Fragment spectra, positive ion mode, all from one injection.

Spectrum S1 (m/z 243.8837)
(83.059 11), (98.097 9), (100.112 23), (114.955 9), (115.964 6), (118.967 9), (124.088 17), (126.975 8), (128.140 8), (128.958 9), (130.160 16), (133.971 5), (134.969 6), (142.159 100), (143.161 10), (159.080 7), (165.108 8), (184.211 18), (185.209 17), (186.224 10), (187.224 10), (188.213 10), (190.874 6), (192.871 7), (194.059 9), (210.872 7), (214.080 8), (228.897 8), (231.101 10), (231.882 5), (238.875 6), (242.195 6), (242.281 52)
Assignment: Unknown. tR 13.4 min.

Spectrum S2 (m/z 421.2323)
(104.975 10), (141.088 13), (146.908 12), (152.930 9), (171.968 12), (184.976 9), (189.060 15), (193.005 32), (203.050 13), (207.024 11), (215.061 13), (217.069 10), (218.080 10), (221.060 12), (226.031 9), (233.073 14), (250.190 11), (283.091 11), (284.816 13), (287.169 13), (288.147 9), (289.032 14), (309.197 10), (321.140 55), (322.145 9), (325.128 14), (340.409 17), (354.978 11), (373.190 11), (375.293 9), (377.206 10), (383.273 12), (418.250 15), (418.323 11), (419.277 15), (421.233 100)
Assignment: Best ion formula, uncertain: C18H39NaO7P+. tR 10.3 min.

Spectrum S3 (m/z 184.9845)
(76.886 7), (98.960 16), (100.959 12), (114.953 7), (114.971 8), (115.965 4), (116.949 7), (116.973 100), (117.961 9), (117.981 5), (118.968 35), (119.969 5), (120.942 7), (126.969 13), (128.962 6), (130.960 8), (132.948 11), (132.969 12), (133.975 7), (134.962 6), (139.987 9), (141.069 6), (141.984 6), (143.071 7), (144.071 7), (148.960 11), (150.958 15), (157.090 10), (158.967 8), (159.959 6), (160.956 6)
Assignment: Likely inorganic or metal-containing ion. This scan alone may not settle the call. Estimated probability 0.76. tR 11.8 min.

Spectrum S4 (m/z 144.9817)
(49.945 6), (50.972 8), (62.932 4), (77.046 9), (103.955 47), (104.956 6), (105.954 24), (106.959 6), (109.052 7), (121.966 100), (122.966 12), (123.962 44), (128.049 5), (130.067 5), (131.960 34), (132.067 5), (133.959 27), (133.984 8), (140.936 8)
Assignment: Likely inorganic or metal-containing ion. Estimated probability 0.80. tR 14.0 min.

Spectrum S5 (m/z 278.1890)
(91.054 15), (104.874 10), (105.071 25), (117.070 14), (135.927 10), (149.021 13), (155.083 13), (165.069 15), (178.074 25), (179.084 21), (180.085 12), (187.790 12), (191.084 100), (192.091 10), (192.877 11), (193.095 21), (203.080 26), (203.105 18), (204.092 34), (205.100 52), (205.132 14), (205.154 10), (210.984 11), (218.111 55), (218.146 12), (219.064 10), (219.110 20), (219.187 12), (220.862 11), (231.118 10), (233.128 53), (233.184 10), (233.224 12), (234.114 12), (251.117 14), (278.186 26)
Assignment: Composition C20H24N+; not identified further. This scan alone may not settle the call. Much of the strong signal is not assigned to this ion. tR 13.5 min.

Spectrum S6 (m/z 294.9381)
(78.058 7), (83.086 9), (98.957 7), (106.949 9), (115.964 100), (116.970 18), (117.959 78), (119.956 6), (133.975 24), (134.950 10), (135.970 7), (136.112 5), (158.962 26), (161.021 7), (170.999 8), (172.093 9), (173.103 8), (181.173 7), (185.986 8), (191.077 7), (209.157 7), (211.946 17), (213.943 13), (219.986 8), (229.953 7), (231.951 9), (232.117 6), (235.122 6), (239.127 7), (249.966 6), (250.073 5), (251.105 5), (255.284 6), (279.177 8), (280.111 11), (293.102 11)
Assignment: No confident match or formula. tR 12.9 min.

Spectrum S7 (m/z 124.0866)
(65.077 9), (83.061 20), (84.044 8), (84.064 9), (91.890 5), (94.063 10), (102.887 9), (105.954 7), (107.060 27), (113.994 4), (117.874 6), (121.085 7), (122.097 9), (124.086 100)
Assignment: Composition C6H10N3+; not identified further. tR 14.0 min.

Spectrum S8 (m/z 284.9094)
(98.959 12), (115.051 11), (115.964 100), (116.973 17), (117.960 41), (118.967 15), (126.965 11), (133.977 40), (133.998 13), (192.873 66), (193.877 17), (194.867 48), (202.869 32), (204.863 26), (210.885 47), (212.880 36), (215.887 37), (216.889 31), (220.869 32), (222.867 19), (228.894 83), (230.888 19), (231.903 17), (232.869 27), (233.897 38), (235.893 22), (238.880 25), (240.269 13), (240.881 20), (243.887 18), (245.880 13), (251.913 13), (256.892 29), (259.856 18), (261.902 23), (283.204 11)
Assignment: Likely inorganic or metal-containing ion. Estimated probability 0.80. tR 13.2 min.

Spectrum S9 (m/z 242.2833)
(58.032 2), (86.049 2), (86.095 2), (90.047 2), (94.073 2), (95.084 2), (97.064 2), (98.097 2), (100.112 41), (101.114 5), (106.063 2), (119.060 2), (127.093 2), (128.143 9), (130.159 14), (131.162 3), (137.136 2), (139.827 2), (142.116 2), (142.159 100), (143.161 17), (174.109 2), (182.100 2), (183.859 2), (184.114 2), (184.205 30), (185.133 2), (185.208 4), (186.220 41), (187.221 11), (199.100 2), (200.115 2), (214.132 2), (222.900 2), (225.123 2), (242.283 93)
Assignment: [M]+ of C16H36N, probably Tetrabutylammonium, CCCC[N+](CCCC)(CCCC)CCCC. Class: Organonitrogen compounds. Estimated probability 0.81. tR 14.0 min.
Structure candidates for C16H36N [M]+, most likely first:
- Tetrabutylammonium, CCCC[N+](CCCC)(CCCC)CCCC, p=81%
- none of these, p=19%

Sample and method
Instrument: maXis
Run details: run type: blank; method: C18 reverse phase, positive ESI LC-MS/MS
